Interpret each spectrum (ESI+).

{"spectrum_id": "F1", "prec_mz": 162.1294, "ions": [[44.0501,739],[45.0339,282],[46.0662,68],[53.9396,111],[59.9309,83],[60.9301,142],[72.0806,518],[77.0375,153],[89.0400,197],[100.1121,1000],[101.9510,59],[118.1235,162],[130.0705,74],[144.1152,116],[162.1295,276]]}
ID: By mass alone: 100.1121 C6H14N+, 72.0806 C4H10N+, 44.0501 C2H6N+. Formula: undetermined. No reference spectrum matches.

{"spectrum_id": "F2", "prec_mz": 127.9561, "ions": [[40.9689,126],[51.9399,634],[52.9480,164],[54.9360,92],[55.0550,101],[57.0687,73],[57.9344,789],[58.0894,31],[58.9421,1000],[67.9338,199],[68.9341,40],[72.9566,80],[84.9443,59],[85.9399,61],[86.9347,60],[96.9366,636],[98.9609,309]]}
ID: Reads as inorganic or metal-containing ion.

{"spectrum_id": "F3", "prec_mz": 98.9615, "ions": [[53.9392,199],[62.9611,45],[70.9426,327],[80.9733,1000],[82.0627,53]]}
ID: Reads as inorganic or metal-containing ion.

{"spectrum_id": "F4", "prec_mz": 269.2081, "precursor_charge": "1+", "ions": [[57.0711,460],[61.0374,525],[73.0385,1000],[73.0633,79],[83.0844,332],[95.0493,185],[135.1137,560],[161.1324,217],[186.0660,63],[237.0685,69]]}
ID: By mass alone: 83.0844 C6H11+. Formula: undetermined. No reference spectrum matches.

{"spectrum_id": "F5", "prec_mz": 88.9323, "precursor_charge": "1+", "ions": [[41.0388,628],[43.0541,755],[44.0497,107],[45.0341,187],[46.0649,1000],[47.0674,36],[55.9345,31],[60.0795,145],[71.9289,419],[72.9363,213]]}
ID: Reads as iron adduct ion (FeHO2+).

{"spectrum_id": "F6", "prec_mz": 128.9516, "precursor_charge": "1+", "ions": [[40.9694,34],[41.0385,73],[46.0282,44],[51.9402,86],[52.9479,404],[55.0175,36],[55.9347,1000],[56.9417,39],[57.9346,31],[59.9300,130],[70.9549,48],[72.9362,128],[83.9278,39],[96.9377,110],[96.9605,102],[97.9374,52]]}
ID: Reads as inorganic or metal-containing ion.

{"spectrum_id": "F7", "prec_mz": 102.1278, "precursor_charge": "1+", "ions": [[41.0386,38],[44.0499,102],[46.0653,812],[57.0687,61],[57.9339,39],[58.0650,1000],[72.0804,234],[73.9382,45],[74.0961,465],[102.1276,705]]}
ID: [M+H]+ of C6H15N, probably Triethylamine, CCN(CC)CC. Likely class: Organonitrogen compounds.
Chance of each structure for C6H15N [M+H]+: Triethylamine, CCN(CC)CC 0.80; not listed 0.20
Fragment ions: 102.1276: C6H16N+ precursor; 74.0961: C4H12N+ (C2H4 lost); 72.0804: C4H10N+ (C2H6 lost); 58.0650: C3H8N+ (C3H8 lost); 57.0687: C4H9+ (C2H7N lost); 46.0653: C2H8N+ (C4H8 lost); 44.0499: C2H6N+ (C4H10 lost)

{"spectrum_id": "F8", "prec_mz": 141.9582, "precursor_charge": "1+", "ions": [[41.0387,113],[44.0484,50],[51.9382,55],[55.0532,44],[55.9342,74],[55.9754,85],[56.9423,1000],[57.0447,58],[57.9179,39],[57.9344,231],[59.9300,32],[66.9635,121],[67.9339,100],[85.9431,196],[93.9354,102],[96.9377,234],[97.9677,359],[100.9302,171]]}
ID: Reads as inorganic or metal-containing ion.

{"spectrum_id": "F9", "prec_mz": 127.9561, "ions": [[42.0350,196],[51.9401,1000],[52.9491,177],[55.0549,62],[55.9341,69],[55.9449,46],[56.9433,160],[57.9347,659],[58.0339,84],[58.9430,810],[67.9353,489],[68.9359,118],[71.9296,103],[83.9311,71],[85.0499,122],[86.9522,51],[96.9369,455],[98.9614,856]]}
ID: Reads as inorganic or metal-containing ion.

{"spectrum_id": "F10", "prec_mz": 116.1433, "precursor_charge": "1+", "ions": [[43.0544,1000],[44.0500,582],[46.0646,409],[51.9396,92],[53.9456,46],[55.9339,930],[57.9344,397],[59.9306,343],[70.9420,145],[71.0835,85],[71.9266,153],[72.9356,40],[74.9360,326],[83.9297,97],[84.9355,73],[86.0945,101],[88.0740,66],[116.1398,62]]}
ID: C7H18N+; most likely C7H17N as [M+H]+. No structure assigned. Much of the strong signal is not assigned to this ion.

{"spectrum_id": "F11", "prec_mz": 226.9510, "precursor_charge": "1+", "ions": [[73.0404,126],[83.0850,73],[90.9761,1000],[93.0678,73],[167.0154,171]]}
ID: Formula: undetermined. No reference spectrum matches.

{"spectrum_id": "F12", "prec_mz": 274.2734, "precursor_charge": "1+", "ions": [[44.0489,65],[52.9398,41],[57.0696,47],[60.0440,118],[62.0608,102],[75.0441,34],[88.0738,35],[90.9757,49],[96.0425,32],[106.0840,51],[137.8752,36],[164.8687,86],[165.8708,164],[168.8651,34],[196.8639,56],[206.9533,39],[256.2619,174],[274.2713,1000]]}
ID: C16H36NO2+; most likely C16H35NO2 as [M+H]+. No structure assigned.

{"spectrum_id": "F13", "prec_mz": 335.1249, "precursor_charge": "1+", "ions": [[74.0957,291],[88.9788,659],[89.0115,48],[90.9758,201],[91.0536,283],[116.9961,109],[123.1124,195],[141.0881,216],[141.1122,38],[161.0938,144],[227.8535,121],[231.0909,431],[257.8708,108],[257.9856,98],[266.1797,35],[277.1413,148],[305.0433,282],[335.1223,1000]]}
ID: By mass alone: 141.1122 C6H13N4+, 91.0536 C7H7+, 74.0957 C4H12N+. Possible markers: 91.0536 (benzyl or tropylium). Formula: undetermined. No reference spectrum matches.

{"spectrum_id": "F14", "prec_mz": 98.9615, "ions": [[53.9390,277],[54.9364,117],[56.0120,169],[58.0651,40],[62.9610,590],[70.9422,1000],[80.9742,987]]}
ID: Reads as inorganic or metal-containing ion.

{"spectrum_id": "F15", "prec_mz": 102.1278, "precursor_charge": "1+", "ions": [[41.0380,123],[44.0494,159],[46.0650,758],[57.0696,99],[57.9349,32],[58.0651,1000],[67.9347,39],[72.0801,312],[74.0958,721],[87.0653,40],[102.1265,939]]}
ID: [M+H]+ of C6H15N, probably Triethylamine, CCN(CC)CC. Likely class: Organonitrogen compounds.
Chance of each structure for C6H15N [M+H]+: Triethylamine, CCN(CC)CC 0.80; not listed 0.20
Fragment ions: 102.1265: C6H16N+ precursor; 74.0958: C4H12N+ (C2H4 lost); 72.0801: C4H10N+ (C2H6 lost); 58.0651: C3H8N+ (C3H8 lost); 57.0696: C4H9+ (C2H7N lost); 46.0650: C2H8N+ (C4H8 lost); 44.0494: C2H6N+ (C4H10 lost); 41.0380: C3H5+ (C3H11N lost)

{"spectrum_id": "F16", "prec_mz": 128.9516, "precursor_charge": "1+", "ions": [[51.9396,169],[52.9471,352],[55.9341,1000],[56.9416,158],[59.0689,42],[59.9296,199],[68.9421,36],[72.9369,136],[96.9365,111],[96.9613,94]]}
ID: Reads as inorganic or metal-containing ion.

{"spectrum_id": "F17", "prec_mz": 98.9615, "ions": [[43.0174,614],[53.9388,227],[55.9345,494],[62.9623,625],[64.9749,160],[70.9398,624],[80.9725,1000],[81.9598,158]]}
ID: Reads as inorganic or metal-containing ion.

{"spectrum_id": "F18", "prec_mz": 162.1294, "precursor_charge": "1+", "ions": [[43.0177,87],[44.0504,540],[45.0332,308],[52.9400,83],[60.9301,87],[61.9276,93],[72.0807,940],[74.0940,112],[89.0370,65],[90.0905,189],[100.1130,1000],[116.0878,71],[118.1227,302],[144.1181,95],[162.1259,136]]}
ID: By mass alone: 72.0807 C4H10N+. Formula: undetermined. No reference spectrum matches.

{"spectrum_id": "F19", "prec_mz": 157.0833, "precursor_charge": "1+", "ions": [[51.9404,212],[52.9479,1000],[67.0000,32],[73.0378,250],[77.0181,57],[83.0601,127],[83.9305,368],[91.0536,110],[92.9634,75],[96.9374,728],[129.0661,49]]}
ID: Reads as inorganic or metal-containing ion.

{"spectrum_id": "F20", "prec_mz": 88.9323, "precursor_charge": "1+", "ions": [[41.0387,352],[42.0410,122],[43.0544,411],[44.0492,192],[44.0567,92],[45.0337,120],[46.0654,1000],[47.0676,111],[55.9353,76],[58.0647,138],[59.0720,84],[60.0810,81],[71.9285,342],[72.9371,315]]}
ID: Reads as iron adduct ion (FeHO2+).

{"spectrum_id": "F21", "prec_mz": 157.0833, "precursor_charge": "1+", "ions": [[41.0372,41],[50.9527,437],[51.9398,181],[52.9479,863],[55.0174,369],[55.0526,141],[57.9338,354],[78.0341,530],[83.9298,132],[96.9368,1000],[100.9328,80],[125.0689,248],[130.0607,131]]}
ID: Reads as inorganic or metal-containing ion. A better scan would help confirm this.

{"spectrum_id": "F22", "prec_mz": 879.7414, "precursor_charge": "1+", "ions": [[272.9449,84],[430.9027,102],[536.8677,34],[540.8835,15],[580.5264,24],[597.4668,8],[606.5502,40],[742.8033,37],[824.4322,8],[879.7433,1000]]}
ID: Best ion formula, uncertain: C57H99O6+.

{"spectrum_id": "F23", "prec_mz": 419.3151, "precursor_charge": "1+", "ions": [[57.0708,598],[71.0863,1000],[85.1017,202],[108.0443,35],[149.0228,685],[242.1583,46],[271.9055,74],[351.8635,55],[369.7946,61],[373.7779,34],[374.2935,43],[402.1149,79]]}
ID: Best ion formula, uncertain: C26H43O4+. The call may need more than this one scan.

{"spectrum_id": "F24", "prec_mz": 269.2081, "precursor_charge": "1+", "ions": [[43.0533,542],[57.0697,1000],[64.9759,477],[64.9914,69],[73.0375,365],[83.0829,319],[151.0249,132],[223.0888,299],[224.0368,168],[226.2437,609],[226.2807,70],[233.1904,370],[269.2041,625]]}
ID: By mass alone: 57.0697 C4H9+, 43.0533 C3H7+. Formula: undetermined. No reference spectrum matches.

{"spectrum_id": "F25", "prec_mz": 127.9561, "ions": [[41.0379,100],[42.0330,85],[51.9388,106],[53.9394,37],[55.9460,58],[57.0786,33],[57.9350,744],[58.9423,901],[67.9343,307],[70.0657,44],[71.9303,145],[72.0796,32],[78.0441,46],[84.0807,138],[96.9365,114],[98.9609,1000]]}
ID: Reads as inorganic or metal-containing ion.

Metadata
Organism or sample type: Homo sapiens
Instrument: 6545 Q-TOF LC/MS
Data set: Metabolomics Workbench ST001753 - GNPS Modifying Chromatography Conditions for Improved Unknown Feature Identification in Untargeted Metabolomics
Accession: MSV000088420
